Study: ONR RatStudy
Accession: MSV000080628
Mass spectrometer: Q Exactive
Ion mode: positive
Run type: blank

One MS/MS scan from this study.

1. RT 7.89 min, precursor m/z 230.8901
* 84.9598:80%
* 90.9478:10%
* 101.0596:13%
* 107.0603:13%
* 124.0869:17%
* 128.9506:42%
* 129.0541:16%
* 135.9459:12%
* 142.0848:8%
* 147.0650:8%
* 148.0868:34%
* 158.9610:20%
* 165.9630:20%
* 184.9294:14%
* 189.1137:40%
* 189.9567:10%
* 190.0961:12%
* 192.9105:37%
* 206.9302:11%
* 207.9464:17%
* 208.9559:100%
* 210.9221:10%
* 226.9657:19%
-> Likely inorganic or metal-containing ion. Confidence 0.80.
